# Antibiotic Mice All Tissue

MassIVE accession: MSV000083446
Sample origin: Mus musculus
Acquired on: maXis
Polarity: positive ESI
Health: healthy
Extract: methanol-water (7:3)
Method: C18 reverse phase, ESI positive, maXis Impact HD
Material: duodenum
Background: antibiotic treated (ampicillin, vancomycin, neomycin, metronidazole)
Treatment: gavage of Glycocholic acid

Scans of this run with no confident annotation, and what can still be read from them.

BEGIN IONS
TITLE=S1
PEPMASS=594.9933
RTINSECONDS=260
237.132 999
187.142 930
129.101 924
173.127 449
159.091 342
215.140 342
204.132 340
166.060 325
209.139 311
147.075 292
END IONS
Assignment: No confident formula. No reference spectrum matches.

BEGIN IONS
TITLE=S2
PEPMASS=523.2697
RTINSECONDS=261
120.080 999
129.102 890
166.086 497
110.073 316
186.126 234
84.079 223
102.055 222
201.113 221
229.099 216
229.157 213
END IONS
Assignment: Fragments with one fitting formula: 120.080 C8H10N+, 102.055 C4H8NO2+, 84.079 C5H10N+. Commonly read as 120.080 (phenylalanine immonium), 84.079 (lysine or pipecolate immonium), though other structures fit. No confident formula. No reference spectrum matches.

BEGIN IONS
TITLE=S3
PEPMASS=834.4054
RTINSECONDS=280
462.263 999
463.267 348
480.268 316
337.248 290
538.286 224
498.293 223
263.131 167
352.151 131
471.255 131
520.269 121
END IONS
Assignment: No confident formula. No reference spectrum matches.
